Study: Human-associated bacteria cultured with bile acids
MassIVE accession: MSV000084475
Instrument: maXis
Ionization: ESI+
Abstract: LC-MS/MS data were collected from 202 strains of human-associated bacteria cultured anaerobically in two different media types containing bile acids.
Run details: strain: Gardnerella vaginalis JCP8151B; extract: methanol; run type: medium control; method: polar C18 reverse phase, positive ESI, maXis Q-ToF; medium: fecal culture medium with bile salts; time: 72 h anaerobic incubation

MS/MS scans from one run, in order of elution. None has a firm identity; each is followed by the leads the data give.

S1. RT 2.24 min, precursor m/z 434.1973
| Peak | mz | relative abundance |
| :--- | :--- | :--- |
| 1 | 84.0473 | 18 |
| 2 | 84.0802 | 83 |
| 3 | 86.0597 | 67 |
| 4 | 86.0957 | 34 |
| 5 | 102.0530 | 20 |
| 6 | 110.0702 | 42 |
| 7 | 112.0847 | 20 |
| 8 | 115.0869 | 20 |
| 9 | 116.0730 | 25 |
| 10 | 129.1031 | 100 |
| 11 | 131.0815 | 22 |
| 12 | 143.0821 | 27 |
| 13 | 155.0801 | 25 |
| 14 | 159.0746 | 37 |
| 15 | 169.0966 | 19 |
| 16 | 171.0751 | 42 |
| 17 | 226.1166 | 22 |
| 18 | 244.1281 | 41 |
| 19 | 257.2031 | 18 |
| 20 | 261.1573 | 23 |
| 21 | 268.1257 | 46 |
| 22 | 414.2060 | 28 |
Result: Fragments with one fitting formula: 131.0815 C5H11N2O2+, 110.0702 C5H8N3+, 86.0957 C5H12N+, 86.0597 C4H8NO+, 84.0802 C5H10N+. Commonly read as 110.0702 (histidine immonium), 86.0957 (leucine or isoleucine immonium), 84.0802 (lysine or pipecolate immonium), though other structures fit.

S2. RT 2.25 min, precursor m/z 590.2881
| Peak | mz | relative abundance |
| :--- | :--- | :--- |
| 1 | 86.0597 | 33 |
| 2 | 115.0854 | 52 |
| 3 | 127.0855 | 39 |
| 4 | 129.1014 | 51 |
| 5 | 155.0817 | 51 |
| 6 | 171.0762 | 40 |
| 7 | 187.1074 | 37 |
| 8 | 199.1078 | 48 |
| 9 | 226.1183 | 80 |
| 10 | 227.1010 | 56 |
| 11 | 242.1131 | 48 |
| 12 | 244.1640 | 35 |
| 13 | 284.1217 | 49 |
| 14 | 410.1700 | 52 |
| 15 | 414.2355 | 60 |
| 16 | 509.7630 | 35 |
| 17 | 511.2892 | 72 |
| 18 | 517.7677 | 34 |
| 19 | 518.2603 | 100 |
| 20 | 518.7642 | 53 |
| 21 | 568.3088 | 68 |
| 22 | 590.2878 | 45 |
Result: Fragments with one fitting formula: 86.0597 C4H8NO+.

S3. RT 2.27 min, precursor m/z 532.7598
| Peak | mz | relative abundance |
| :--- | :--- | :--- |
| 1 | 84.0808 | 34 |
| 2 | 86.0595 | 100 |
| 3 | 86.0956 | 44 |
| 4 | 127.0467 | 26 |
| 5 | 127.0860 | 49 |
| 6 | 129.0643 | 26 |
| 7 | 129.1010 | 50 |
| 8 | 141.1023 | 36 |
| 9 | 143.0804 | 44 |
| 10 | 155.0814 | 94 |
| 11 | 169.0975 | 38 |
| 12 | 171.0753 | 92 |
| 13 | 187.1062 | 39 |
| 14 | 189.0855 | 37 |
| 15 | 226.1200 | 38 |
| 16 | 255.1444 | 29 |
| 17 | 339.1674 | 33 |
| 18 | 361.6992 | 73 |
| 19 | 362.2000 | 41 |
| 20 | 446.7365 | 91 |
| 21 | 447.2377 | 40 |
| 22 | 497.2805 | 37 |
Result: Fragments with one fitting formula: 143.0804 C6H11N2O2+, 141.1023 C7H13N2O+, 86.0956 C5H12N+, 86.0595 C4H8NO+, 84.0808 C5H10N+. Commonly read as 86.0956 (leucine or isoleucine immonium), 84.0808 (lysine or pipecolate immonium), though other structures fit.

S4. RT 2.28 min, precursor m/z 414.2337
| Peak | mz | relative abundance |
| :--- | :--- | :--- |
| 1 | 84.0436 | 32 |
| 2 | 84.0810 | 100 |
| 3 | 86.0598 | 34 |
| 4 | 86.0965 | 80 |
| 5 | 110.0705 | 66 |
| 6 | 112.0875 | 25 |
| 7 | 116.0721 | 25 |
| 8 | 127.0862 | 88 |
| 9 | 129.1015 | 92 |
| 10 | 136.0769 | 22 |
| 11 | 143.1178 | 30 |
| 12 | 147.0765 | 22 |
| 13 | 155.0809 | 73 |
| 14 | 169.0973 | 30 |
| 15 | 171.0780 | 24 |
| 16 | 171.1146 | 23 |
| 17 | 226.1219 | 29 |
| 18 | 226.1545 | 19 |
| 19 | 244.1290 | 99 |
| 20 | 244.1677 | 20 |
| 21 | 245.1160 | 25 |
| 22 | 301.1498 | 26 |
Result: Likely formula C18H31N5O6 ([M+H]+, ion C18H32N5O6+). Likely class: Polypeptides. This scan alone may not settle the call. (p = 0.85)

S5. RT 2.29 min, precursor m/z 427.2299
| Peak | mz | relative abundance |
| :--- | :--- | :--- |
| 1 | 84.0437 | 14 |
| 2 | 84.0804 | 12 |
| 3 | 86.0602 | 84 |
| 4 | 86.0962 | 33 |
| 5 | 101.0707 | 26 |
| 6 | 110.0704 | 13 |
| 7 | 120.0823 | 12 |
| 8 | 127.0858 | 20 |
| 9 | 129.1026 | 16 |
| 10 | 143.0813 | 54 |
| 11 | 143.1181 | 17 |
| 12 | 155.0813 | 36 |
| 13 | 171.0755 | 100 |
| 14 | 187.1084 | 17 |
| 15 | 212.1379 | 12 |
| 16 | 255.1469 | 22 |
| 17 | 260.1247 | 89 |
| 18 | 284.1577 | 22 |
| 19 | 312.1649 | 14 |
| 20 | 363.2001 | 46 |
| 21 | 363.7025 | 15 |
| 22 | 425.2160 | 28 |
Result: Fragments with one fitting formula: 171.0755 C7H11N2O3+, 143.0813 C6H11N2O2+, 101.0707 C4H9N2O+, 86.0962 C5H12N+, 86.0602 C4H8NO+. Commonly read as 86.0962 (leucine or isoleucine immonium), though other structures fit. Tentative formulas, best first: C18H31N6O6+ (93% of fragment height).

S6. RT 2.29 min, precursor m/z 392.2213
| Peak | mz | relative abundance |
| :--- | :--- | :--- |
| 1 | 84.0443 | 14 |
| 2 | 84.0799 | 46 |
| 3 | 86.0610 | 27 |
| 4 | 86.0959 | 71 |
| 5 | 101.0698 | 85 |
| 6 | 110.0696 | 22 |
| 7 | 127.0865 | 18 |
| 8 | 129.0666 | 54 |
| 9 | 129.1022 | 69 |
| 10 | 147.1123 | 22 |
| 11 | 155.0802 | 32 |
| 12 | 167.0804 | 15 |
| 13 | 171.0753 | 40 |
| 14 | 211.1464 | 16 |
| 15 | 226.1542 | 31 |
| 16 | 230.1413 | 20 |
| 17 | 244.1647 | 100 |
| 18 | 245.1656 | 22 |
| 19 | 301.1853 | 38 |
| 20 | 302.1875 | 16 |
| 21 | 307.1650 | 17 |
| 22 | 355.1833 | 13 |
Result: Fragments with one fitting formula: 147.1123 C6H15N2O2+, 129.1022 C6H13N2O+, 101.0698 C4H9N2O+, 86.0959 C5H12N+, 84.0799 C5H10N+. Commonly read as 86.0959 (leucine or isoleucine immonium), 84.0799 (lysine or pipecolate immonium), though other structures fit.

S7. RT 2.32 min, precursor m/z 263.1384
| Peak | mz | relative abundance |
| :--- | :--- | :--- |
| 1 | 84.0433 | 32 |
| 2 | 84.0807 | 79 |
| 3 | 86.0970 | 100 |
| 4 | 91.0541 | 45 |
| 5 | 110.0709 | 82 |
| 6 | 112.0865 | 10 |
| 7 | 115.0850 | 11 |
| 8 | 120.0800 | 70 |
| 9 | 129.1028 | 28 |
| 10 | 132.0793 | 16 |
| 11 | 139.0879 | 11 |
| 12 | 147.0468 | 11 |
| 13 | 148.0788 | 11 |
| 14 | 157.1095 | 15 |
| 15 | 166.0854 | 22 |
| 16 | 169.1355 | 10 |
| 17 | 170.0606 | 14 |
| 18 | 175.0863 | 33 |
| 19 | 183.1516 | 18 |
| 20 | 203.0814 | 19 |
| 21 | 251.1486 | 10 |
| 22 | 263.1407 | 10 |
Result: Ion formula probably C14H19N2O3+. (p = 0.84)

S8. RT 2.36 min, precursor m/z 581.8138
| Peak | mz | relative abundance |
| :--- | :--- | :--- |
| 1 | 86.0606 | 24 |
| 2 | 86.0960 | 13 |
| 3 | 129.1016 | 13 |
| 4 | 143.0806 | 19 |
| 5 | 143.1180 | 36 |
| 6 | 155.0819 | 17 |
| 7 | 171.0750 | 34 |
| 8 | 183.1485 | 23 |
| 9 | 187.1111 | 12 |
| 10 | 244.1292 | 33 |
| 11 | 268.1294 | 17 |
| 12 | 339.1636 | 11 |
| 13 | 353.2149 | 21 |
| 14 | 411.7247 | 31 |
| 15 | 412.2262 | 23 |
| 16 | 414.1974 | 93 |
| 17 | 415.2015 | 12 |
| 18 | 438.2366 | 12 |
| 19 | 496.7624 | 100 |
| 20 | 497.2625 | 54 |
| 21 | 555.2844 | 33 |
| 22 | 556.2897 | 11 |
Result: Fragments with one fitting formula: 143.1180 C7H15N2O+, 143.0806 C6H11N2O2+, 86.0960 C5H12N+, 86.0606 C4H8NO+.

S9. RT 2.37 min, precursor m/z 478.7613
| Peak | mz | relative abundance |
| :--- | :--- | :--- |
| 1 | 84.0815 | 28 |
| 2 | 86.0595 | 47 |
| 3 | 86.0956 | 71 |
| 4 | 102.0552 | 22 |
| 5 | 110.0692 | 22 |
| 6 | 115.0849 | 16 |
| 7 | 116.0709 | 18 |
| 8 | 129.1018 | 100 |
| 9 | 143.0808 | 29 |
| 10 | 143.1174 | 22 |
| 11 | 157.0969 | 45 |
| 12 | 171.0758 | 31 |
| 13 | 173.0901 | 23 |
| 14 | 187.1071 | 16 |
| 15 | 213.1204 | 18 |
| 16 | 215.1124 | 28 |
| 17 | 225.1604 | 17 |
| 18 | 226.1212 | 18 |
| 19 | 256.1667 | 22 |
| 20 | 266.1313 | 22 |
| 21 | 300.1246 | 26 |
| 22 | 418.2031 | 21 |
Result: Fragments with one fitting formula: 171.0758 C7H11N2O3+, 143.0808 C6H11N2O2+, 86.0956 C5H12N+, 86.0595 C4H8NO+, 84.0815 C5H10N+. Commonly read as 86.0956 (leucine or isoleucine immonium), 84.0815 (lysine or pipecolate immonium), though other structures fit.

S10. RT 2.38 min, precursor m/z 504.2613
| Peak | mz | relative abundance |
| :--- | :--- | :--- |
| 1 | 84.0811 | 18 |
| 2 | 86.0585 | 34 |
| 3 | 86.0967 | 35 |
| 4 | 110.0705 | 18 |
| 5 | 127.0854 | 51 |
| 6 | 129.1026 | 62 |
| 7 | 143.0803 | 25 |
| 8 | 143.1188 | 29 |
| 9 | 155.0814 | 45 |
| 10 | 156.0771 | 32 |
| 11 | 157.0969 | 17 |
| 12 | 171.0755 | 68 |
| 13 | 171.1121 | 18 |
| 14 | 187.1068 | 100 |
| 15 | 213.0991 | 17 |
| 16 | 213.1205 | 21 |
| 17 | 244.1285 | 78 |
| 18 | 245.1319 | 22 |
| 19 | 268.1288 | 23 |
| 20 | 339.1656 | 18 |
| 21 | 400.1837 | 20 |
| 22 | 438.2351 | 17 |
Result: Fragments with one fitting formula: 171.0755 C7H11N2O3+, 129.1026 C6H13N2O+, 110.0705 C5H8N3+, 86.0967 C5H12N+, 84.0811 C5H10N+. Commonly read as 110.0705 (histidine immonium), 86.0967 (leucine or isoleucine immonium), 84.0811 (lysine or pipecolate immonium), though other structures fit.

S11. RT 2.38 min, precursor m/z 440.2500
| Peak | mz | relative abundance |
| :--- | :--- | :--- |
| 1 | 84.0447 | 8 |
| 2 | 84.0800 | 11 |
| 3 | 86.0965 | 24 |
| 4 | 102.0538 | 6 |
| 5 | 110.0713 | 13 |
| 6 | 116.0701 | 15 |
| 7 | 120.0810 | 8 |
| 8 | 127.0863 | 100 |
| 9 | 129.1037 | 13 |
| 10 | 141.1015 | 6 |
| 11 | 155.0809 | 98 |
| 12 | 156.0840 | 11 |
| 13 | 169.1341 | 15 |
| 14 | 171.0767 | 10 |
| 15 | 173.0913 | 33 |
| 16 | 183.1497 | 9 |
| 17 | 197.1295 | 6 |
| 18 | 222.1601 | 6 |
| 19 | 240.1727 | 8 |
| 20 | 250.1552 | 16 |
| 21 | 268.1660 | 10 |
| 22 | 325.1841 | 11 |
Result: Peaks explained: 173.0913 C7H13N2O3+, 155.0809 C7H11N2O2+, 127.0863 C6H11N2O+. Tentatively CC(C)CC(NC(=O)C1CCCN1C(=O)CN)C(=O)NCC(=O)N1CCCC1C(=O)O or a related isomer (C20H33N5O6, [M+H]+). Likely class: Polypeptides. (p = 0.51).
Possible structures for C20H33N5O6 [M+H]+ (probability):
39% CC(C)CC(NC(=O)C1CCCN1C(=O)CN)C(=O)NCC(=O)N1CCCC1C(=O)O
15% CCC(C)C(NC(=O)C1CCCN1C(=O)CN)C(=O)NCC(=O)N1CCCC1C(=O)O
46% none of these

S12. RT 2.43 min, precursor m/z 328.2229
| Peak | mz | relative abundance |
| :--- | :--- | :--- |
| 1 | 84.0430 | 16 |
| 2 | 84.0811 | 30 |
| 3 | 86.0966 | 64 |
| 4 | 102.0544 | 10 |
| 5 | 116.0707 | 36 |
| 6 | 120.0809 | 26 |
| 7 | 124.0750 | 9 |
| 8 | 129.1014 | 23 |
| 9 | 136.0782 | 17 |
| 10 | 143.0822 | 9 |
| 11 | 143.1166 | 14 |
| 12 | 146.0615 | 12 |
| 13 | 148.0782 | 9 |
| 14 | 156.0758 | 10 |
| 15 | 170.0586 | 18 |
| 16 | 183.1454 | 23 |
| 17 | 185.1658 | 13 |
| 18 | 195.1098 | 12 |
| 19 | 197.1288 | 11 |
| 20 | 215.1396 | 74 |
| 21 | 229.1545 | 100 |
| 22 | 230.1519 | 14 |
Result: Tentatively Ile-Pro-Val, CCC(C)C(N)C(=O)N1CCCC1C(=O)NC(C(=O)O)C(C)C or a related isomer (C16H29N3O4, [M+H]+). (p = 0.50).
Possible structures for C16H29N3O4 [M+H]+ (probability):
24% CCC(C)C(NC(=O)C1CCCN1C(=O)C(N)C(C)C)C(=O)O
17% Diprotin B, CC(C)CC(NC(=O)C1CCCN1C(=O)C(N)C(C)C)C(=O)O
7% Ile-Pro-Val, CCC(C)C(N)C(=O)N1CCCC1C(=O)NC(C(=O)O)C(C)C
52% none of these

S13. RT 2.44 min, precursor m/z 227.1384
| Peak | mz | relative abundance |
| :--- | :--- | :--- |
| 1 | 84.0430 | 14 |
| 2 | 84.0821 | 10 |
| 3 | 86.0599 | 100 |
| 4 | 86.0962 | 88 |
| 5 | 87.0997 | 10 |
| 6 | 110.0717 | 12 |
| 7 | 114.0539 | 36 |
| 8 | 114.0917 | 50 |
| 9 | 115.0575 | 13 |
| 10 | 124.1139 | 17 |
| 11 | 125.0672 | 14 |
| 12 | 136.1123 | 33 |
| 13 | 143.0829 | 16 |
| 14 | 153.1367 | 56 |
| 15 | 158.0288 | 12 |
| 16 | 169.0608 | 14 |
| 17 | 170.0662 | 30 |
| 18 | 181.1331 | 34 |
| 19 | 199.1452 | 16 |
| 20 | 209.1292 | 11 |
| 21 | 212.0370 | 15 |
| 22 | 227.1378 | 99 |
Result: Precursor loses CH2O2 to 181.1331, C2H2O3 to 153.1367. Likely cyclo(L-Leu-L-4-Hyp), CC(C)CC1NC(=O)C2CC(O)CN2C1=O or a close isomer (C11H18N2O3, [M+H]+). Likely class: Carboxylic acids and derivatives. (p = 0.81).
Possible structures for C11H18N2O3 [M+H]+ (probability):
25% cyclo(L-Leu-L-4-Hyp), CC(C)CC1NC(=O)C2CC(O)CN2C1=O
13% CC(C)CC1NC(=O)C2C(O)CCN2C1=O
5% CCC(C)C1NC(=O)C2CC(O)CN2C1=O
57% none of these

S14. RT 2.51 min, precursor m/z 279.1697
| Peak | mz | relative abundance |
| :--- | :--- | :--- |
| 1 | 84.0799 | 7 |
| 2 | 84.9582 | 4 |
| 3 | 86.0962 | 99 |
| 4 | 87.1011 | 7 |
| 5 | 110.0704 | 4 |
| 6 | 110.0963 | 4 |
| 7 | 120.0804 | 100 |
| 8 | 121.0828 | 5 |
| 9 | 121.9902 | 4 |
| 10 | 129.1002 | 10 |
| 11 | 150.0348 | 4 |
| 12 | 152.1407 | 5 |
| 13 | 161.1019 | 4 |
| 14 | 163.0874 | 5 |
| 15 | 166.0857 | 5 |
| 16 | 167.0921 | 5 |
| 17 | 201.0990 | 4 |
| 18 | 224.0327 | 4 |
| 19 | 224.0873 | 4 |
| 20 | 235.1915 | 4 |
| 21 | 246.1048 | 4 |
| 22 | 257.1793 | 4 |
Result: Likely formula C15H22N2O3 ([M+H]+, ion C15H23N2O3+). Likely class: Carboxylic acids and derivatives. This scan alone may not settle the call. (p = 0.79).
Possible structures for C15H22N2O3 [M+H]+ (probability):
8% H-Leu-Phe-OH, CC(C)CC(N)C(=O)NC(Cc1ccccc1)C(=O)O
7% H-Ile-Phe, CCC(C)C(N)C(=O)NC(Cc1ccccc1)C(=O)O
85% none of these

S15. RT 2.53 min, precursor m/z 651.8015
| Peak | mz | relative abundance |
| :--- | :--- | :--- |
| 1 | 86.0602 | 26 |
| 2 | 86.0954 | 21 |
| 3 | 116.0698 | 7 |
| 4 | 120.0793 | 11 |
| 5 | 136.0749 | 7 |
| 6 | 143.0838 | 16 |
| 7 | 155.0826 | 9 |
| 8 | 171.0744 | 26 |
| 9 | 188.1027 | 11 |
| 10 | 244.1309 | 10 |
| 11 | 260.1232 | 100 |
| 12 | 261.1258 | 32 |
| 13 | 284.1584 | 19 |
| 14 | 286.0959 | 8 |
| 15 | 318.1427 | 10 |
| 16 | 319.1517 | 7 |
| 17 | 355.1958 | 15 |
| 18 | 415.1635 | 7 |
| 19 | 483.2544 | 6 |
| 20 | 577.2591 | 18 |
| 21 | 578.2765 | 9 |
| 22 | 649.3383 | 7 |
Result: Fragments with one fitting formula: 116.0698 C5H10NO2+, 86.0954 C5H12N+, 86.0602 C4H8NO+. Commonly read as 86.0954 (leucine or isoleucine immonium), though other structures fit.

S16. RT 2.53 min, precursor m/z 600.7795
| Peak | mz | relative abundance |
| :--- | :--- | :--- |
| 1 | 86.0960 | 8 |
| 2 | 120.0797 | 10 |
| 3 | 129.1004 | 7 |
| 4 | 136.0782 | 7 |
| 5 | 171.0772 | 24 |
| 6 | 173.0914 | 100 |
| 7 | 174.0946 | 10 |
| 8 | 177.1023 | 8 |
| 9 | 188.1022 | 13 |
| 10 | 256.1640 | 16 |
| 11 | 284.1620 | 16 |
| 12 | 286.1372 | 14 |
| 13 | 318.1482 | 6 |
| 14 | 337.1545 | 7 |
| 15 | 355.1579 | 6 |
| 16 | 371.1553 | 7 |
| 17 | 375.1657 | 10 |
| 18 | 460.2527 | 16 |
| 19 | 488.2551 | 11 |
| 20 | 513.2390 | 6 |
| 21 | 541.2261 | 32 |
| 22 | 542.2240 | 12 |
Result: Fragments with one fitting formula: 173.0914 C7H13N2O3+, 120.0797 C8H10N+, 86.0960 C5H12N+.

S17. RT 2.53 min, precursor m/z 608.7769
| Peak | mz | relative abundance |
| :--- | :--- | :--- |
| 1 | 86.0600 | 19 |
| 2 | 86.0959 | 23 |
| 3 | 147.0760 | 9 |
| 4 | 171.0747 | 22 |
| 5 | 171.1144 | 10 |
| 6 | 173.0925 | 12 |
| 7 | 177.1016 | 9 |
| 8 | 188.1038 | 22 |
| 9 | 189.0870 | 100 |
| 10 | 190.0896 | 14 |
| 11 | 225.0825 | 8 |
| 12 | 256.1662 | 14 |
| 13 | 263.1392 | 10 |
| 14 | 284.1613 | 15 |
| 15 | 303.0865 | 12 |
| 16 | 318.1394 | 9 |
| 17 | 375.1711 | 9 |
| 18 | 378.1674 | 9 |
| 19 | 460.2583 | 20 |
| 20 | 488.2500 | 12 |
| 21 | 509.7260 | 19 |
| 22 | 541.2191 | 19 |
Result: Fragments with one fitting formula: 147.0760 C5H11N2O3+, 86.0959 C5H12N+, 86.0600 C4H8NO+. Commonly read as 86.0959 (leucine or isoleucine immonium), though other structures fit.

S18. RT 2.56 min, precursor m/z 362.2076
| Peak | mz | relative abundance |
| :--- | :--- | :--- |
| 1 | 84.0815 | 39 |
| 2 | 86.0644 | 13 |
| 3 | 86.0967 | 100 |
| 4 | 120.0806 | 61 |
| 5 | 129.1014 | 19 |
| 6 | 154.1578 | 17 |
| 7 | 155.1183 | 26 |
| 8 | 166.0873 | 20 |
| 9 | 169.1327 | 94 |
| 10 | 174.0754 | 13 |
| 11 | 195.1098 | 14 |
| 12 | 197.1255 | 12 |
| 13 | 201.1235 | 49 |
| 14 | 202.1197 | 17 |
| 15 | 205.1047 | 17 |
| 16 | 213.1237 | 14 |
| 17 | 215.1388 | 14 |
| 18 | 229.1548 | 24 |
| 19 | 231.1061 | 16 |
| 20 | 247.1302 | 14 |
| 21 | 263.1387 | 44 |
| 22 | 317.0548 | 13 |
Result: Ion formula probably C19H28N3O4+. (p = 0.80)

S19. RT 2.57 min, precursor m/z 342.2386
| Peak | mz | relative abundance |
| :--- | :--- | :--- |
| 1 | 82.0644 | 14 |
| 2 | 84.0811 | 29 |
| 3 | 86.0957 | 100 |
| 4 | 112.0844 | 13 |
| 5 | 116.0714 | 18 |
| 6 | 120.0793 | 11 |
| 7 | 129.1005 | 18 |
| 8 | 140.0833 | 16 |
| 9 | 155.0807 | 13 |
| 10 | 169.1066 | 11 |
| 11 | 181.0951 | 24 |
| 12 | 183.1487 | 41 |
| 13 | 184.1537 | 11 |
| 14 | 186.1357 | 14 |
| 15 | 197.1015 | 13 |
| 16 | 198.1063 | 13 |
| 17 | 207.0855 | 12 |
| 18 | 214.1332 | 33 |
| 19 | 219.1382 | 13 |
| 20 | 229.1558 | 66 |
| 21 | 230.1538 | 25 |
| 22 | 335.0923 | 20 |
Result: Likely formula C17H31N3O4 ([M+H]+, ion C17H32N3O4+). (p = 0.76).
Possible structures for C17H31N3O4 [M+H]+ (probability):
14% Ile-Ile-Pro, CCC(C)C(N)C(=O)NC(C(=O)N1CCCC1C(=O)O)C(C)CC
9% Leu-Ile-Pro, CCC(C)C(NC(=O)C(N)CC(C)C)C(=O)N1CCCC1C(=O)O
9% diprotin A, CCC(C)C(N)C(=O)N1CCCC1C(=O)NC(C(=O)O)C(C)CC
7% Leu-Pro-Ile, CCC(C)C(NC(=O)C1CCCN1C(=O)C(N)CC(C)C)C(=O)O
6% Leu-Leu-Pro, CC(C)CC(N)C(=O)NC(CC(C)C)C(=O)N1CCCC1C(=O)O
55% none of these

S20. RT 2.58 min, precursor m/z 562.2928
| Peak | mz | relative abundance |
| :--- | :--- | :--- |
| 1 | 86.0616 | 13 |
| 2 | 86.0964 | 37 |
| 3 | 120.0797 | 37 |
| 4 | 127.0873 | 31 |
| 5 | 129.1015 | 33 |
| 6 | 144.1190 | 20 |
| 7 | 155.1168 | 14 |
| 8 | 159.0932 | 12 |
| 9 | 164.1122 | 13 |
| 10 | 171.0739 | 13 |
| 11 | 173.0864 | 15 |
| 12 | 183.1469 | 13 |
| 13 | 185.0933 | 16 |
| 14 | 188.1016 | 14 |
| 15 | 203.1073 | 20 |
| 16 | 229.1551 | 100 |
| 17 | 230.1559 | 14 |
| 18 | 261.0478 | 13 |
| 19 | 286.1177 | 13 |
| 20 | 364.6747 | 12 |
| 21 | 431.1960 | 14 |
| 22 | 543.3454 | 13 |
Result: Likely formula C24H43N5O8S ([M+H]+, ion C24H44N5O8S+). This scan alone may not settle the call. (p = 0.88)

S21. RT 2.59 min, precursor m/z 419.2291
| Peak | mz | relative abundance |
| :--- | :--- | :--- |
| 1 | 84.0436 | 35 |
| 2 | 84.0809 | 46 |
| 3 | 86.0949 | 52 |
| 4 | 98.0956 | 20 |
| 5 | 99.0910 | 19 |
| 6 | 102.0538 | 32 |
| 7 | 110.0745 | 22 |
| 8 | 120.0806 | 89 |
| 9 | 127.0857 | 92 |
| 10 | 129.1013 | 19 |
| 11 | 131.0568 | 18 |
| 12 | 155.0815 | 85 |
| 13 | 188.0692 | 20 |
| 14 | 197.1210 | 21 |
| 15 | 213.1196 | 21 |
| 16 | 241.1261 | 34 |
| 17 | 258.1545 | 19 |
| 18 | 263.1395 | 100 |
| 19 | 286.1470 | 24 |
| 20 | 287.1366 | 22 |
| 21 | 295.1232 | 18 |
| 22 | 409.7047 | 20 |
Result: Ion formula probably C21H31N4O5+. (p = 0.55)

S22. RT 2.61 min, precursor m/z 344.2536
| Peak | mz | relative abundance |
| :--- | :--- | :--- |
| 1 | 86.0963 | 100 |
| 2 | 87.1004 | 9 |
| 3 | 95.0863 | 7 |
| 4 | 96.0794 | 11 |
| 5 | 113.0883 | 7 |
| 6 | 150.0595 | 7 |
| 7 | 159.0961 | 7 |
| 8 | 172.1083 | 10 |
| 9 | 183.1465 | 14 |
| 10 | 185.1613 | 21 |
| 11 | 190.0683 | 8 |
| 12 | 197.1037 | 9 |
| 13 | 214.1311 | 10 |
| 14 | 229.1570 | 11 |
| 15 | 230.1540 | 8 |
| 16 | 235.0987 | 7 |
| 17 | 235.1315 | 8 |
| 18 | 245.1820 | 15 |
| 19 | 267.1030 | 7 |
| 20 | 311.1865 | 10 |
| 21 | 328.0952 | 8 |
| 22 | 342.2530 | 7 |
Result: Ion formula probably C17H34N3O4+. (p = 0.80)
